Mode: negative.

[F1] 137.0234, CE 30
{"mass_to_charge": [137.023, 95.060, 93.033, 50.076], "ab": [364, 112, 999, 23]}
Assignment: Ion C7H5O3-, likely [M-H]- of C7H6O3; structure open. Retention time: 91 s.
Fragment ions: 93.033 = C6H5O- (loss of CO2); 137.023 = C7H5O3- (precursor)
Possible structures for C7H6O3 [M-H]- (probability): Salicylic acid, O=C(O)c1ccccc1O: 34%; 4-Hydroxybenzoic acid, O=C(O)c1ccc(O)cc1: 3%; 3-hydroxybenzoic acid, O=C(O)c1cccc(O)c1: 3%; something else: 60%

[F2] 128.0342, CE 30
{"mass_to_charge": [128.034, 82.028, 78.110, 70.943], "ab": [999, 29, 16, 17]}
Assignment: Best ion formula, uncertain: C5H6NO3-. Retention time: 91 s.

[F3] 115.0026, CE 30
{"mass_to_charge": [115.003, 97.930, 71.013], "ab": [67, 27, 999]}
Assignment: The ion is C4H3O4-. A better scan would help confirm this. Retention time: 91 s.
Fragment ions: 71.013 = C3H3O2- (loss of CO2); 115.003 = C4H3O4- (precursor)

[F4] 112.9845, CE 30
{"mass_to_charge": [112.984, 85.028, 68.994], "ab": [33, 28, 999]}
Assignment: Likely Trifluoroacetic acid, O=C(O)C(F)(F)F (C2HF3O2, [M-H]-). Class: Carboxylic acids and derivatives. Retention time: 92 s.
Fragment ions: 68.994 = CF3- (loss of CO2); 112.984 = C2F3O2- (precursor)
Possible structures for C2HF3O2 [M-H]- (probability): Trifluoroacetic acid, O=C(O)C(F)(F)F: 82%; something else: 18%

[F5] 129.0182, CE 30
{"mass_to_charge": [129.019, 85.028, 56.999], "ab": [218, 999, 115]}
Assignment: The ion is C5H5O4-. A better scan would help confirm this. Retention time: 92 s.
Fragment ions: 56.999 = C2HO2- (loss of C3H4O2); 85.028 = C4H5O2- (loss of CO2); 129.019 = C5H5O4- (precursor)

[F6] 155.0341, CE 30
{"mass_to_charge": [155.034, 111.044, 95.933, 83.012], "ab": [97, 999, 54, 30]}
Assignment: Best ion formula, uncertain: C7H7O4-. Another ion of the same compound would help confirm this. Retention time: 92 s.
Fragment ions: 111.044 = C6H7O2- (loss of CO2); 155.034 = C7H7O4- (precursor)

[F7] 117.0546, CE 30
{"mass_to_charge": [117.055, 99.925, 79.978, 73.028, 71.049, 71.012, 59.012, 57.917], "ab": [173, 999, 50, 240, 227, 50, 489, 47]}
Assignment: The ion is C5H9O3-. The spectrum may be mixed. Retention time: 93 s.

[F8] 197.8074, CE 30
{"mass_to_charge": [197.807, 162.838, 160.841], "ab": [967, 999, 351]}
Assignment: Likely inorganic or metal-containing ion. A better scan would help confirm this. Retention time: 93 s.

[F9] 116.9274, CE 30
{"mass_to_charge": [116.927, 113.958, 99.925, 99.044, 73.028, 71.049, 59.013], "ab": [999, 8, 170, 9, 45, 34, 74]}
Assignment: Unassigned. The spectrum may be mixed. Retention time: 93 s.

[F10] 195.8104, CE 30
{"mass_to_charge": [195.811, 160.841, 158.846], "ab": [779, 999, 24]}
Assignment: Likely inorganic or metal-containing ion. Retention time: 93 s.

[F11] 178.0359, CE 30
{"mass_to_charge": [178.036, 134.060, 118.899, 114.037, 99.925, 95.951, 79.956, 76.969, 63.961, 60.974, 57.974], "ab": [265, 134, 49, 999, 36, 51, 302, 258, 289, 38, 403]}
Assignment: Likely inorganic or metal-containing ion. Retention time: 93 s.

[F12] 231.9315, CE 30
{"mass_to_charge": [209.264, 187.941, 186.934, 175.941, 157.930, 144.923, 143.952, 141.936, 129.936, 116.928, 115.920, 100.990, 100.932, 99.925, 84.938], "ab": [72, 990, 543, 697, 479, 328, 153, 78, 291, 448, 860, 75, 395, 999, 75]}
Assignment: Likely inorganic or metal-containing ion. Retention time: 94 s.

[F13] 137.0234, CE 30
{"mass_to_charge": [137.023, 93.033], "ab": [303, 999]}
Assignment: Ion C7H5O3-, likely [M-H]- of C7H6O3; structure open. Retention time: 94 s.
Fragment ions: 93.033 = C6H5O- (loss of CO2); 137.023 = C7H5O3- (precursor)
Possible structures for C7H6O3 [M-H]- (probability): Salicylic acid, O=C(O)c1ccccc1O: 28%; 4-Hydroxybenzoic acid, O=C(O)c1ccc(O)cc1: 15%; O=C(O)C1=CC(=CO)C=C1: 9%; 3-hydroxybenzoic acid, O=C(O)c1cccc(O)c1: 9%; something else: 39%

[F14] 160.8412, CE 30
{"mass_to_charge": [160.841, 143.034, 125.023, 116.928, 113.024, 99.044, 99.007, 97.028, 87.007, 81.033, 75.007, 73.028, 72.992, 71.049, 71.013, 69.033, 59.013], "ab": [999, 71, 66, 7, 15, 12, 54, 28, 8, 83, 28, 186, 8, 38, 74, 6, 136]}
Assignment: Not annotated. Retention time: 94 s.

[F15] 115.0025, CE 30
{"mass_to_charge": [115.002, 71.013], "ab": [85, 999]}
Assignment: Ion C4H3O4-, likely [M-H]- of C4H4O4; structure open. A better scan would help confirm this. Retention time: 95 s.
Fragment ions: 71.013 = C3H3O2- (loss of CO2); 115.002 = C4H3O4- (precursor)

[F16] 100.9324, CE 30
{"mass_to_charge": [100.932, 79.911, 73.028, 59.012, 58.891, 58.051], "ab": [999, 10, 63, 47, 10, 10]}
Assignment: Not annotated. Retention time: 95 s.

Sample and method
Source: Arabidopsis thaliana
MS platform: Thermo Q Exactive HF hybrid Orbitrap
Preparation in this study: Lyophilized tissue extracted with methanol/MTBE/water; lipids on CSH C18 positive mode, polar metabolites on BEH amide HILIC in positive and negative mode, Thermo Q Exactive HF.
Material: plant tissue
Method: HILIC amide, negative mode
Data set: Arabidopsis Nit1 knockout metabolomics
